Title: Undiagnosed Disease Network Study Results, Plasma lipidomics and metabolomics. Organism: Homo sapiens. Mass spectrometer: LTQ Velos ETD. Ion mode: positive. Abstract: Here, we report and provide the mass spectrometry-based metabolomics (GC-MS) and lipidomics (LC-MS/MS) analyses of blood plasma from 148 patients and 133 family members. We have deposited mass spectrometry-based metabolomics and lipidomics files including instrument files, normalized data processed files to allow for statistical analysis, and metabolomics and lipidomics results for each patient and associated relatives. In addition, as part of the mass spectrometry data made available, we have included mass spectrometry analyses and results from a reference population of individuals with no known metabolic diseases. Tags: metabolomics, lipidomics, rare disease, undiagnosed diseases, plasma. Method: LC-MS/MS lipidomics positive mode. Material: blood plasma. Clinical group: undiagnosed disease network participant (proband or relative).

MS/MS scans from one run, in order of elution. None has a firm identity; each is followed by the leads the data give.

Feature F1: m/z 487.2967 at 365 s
319.1095 = 19 C17H20O4P+ loss of C12H24 / 375.1718 = 100 C21H28O4P+ loss of C8H16 / 431.2347 = 16 C25H36O4P+ loss of C4H8
What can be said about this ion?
Tentatively CC(C)(C)c1cc2c(c(C(C)(C)C)c1)OP(=O)(O)Oc1c(cc(C(C)(C)C)cc1C(C)(C)C)C2 (C29H43O4P, [M+H]+).
Chance of each structure for C29H43O4P [M+H]+: 54% CC(C)(C)c1cc2c(c(C(C)(C)C)c1)OP(=O)(O)Oc1c(cc(C(C)(C)C)cc1C(C)(C)C)C2; 4% CC(C)(C)c1ccc2c(C(C)(C)C)c1Cc1c(C(C)(C)C)ccc(c1C(C)(C)C)OP(=O)(O)O2; 4% COP1(=O)Oc2c(cc(C(C)(C)C)cc2C(C)(C)C)-c2cc(C(C)(C)C)cc(C(C)(C)C)c2O1; 4% CC(C)(C)c1cc2c(c(C(C)(C)C)c1)Cc1c(cc(C(C)(C)C)cc1C(C)(C)C)OP(=O)(O)O2; 34% something else

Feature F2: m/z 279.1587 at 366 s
95.0853 = 10 C7H11+ loss of C9H12O4 / 123.1169 = 5 C9H15+ loss of C7H8O4 / 149.0233 = 100 C8H5O3+ loss of C8H18O
Annotation?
[M+H]+ of C16H22O4; a weak lead is Dibutyl phthalate, CCCCOC(=O)c1ccccc1C(=O)OCCCC or something close to it.
Chance of each structure for C16H22O4 [M+H]+: 51% Dibutyl phthalate, CCCCOC(=O)c1ccccc1C(=O)OCCCC; 7% Diisobutyl phthalate, CC(C)COC(=O)c1ccccc1C(=O)OCC(C)C; 5% MEHP, CCCCC(CC)COC(=O)c1ccccc1C(=O)O; 37% something else

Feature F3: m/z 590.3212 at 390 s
104.1069 = 5 C5H14NO+ / 146.9818 = 100 C2H5NaO4P+ / 385.2737 = 42 C25H37O3+ / 407.2558 = 50 / 531.2483 = 84 C27H41NaO7P+ loss of C3H9N / 590.3212 = 6 precursor
Which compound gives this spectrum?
Likely the lipid LPC 22:6 (C30H50NO7P, [M+Na]+).

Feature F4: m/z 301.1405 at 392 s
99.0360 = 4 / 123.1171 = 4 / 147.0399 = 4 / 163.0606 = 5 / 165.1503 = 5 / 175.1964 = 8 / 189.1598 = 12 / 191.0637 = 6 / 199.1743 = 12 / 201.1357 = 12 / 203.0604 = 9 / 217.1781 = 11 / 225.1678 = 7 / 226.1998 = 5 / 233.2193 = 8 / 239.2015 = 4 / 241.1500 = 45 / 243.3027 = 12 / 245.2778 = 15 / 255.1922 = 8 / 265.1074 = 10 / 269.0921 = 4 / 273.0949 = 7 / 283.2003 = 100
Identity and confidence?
Composition C16H22NaO4+; not identified further. This ion alone may not settle the call. Much of the strong signal is not assigned to this ion.

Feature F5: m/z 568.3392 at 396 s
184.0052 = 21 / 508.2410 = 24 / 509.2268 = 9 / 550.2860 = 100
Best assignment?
Composition C30H51NO7P+; not identified further. This scan alone may not settle the call. Much of the strong signal is not assigned to this ion.

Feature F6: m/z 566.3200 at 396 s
146.9819 = 59 C2H5NaO4P+ / 361.2741 = 16 C23H37O3+ / 383.2560 = 26 / 507.2480 = 100 C25H41NaO7P+ loss of C3H9N / 566.3221 = 19 precursor
Best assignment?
Likely the lipid LPC 20:4 (C28H50NO7P, [M+Na]+).

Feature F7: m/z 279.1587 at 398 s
149.0233 = 100 C8H5O3+ loss of C8H18O
Best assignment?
C16H23O4+; most likely C16H22O4 as [M+H]+. No structure assigned. This scan alone may not settle the call.
Chance of each structure for C16H22O4 [M+H]+: 25% Dibutyl phthalate, CCCCOC(=O)c1ccccc1C(=O)OCCCC; 6% Diisobutyl phthalate, CC(C)COC(=O)c1ccccc1C(=O)OCC(C)C; 4% Octyl hydrogen phthalate, CCCCCCCCOC(=O)c1ccccc1C(=O)O; 65% something else

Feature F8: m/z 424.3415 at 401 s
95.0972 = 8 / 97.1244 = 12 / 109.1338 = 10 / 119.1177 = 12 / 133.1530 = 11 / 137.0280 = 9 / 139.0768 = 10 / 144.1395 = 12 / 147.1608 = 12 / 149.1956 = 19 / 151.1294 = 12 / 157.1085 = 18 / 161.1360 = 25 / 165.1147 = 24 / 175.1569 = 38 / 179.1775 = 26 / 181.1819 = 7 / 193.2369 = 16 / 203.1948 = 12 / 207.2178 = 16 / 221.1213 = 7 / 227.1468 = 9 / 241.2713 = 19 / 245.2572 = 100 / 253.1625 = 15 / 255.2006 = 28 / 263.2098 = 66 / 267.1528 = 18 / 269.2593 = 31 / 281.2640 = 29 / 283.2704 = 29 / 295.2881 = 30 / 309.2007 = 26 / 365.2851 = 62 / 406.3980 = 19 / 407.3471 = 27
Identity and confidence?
Best ion formula, uncertain: C25H46NO4+. This scan alone may not settle the call.

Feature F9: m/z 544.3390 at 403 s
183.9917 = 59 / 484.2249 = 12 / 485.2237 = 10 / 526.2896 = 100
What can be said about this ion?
Best ion formula, uncertain: C28H51NO7P+. This scan alone may not settle the call. Much of the strong signal is not assigned to this ion.

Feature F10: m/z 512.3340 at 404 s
104.1068 = 77 C5H14NO+ / 184.0733 = 100 C5H15NO4P+ / 258.1102 = 4 C8H21NO6P+ / 494.3244 = 13 C24H49NO7P+ loss of H2O / 512.3350 = 52 precursor
What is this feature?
Tentatively the lipid LPC 16:0;O (C24H50NO8P, [M+H]+).

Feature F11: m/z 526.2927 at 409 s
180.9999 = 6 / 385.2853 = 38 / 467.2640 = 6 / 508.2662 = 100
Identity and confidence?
Best ion formula, uncertain: C30H36N7O2+. This scan alone may not settle the call. Much of the strong signal is not assigned to this ion.

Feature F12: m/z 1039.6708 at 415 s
104.1068 = 56 C5H14NO+ / 184.0733 = 100 C5H15NO4P+ / 502.3292 = 18 / 520.3398 = 85
What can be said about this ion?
Best ion formula, uncertain: C52H101N2O14P2+. Likely class: Glycerophospholipids.

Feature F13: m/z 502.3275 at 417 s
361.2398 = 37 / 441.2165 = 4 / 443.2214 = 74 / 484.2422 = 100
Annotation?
Best ion formula, uncertain: C26H49NO6P+. This scan alone may not settle the call.

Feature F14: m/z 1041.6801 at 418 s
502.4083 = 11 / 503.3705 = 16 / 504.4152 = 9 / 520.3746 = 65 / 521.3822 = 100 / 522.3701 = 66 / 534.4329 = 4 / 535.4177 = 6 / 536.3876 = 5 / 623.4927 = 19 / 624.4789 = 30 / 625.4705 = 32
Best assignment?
Best ion formula, uncertain: C52H101N2O14P2+. The selected precursor is its M+2 isotope peak.

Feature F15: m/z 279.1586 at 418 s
149.0232 = 100 C8H5O3+ loss of C8H18O / 184.0738 = 6 / 240.0999 = 6
Which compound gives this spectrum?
C16H23O4+; most likely C16H22O4 as [M+H]+. No structure assigned. This scan alone may not settle the call.
Chance of each structure for C16H22O4 [M+H]+: 30% Diisobutyl phthalate, CC(C)COC(=O)c1ccccc1C(=O)OCC(C)C; 7% Dibutyl phthalate, CCCCOC(=O)c1ccccc1C(=O)OCCCC; 5% Octyl hydrogen phthalate, CCCCCCCCOC(=O)c1ccccc1C(=O)O; 58% something else

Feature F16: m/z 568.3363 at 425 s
146.9819 = 100 C2H5NaO4P+ / 363.2897 = 50 C23H39O3+ / 385.2719 = 17 / 509.2645 = 77 C25H43NaO7P+ loss of C3H9N / 568.3387 = 12 precursor
What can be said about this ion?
Likely the lipid LPC 20:3 (C28H52NO7P, [M+Na]+).
